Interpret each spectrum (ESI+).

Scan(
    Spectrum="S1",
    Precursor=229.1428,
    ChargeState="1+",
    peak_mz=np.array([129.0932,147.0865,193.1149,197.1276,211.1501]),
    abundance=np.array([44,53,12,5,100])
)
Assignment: Tentative composition C12H21O4+. A better scan would help confirm this. Some main peaks are unassigned, so the spectrum may be mixed. Retention 10.5 min.

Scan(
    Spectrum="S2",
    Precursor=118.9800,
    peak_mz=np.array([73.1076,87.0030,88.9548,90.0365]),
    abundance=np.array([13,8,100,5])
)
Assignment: Likely inorganic or metal-containing ion. A better scan would help confirm this. Retention 10.5 min.

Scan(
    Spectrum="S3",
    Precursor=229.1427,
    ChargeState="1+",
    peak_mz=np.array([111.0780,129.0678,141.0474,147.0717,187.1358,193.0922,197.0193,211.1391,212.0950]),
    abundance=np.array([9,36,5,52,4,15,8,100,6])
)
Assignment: Composition C12H21O4+; not identified further. A better scan would help confirm this. Some main peaks are unassigned, so the spectrum may be mixed. Retention 10.5 min.

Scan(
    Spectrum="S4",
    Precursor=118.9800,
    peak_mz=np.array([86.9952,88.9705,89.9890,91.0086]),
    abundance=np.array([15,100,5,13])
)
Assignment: Likely inorganic or metal-containing ion. Retention 10.5 min.

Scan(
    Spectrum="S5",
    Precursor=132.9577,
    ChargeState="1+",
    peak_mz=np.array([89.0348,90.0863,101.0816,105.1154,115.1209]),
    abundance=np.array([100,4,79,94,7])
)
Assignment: Likely inorganic or metal-containing ion. A better scan would help confirm this. Retention 10.5 min.

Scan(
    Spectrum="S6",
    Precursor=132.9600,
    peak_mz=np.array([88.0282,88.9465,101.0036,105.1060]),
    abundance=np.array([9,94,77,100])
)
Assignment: Likely inorganic or metal-containing ion. A better scan would help confirm this. Retention 10.5 min.

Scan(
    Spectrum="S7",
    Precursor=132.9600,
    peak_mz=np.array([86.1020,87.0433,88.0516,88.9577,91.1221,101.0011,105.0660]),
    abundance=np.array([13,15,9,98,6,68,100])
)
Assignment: Likely inorganic or metal-containing ion. A better scan would help confirm this. Retention 10.5 min.

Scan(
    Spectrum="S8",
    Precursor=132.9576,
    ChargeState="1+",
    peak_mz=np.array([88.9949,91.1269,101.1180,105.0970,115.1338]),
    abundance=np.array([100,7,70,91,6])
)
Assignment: Likely inorganic or metal-containing ion. A better scan would help confirm this. Retention 10.5 min.

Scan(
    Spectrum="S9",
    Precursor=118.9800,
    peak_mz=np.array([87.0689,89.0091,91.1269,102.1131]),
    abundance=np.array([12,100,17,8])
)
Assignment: Likely inorganic or metal-containing ion. A better scan would help confirm this. Retention 10.5 min.

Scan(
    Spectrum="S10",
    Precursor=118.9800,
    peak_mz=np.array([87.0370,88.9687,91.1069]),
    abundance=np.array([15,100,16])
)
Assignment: Likely inorganic or metal-containing ion. A better scan would help confirm this. Retention 10.4 min.

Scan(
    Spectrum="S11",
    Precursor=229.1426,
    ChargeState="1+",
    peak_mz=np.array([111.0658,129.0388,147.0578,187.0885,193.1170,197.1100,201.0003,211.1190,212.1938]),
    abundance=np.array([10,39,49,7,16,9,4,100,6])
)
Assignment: Composition C12H21O4+; not identified further. A better scan would help confirm this. Some main peaks are unassigned, so the spectrum may be mixed. Retention 10.5 min.

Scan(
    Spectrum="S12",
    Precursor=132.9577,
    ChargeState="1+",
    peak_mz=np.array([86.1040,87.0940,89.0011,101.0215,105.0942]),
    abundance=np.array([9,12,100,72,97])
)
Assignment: Likely inorganic or metal-containing ion. A better scan would help confirm this. Retention 10.5 min.

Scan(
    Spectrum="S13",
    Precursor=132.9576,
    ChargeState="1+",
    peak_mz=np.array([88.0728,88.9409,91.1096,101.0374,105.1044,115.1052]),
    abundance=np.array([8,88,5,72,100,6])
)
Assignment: Likely inorganic or metal-containing ion. A better scan would help confirm this. Retention 10.4 min.

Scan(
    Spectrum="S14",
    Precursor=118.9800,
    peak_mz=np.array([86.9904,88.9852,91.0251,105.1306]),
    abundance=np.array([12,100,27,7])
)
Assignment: Likely inorganic or metal-containing ion. A better scan would help confirm this. Retention 10.5 min.

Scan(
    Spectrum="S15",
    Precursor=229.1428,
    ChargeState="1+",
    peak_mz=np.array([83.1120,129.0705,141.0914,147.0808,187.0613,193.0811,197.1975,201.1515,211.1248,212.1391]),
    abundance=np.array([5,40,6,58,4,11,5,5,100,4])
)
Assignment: Tentative composition C12H21O4+. A better scan would help confirm this. Some main peaks are unassigned, so the spectrum may be mixed. Retention 10.5 min.

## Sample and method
Organism or sample type: Homo sapiens
Mass spectrometer: LTQ Orbitrap Velos (Thermo Scientific)
Sample: material: maternal plasma
Data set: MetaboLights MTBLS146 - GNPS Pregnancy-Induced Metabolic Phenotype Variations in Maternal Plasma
Keywords: Homo sapiens
Repository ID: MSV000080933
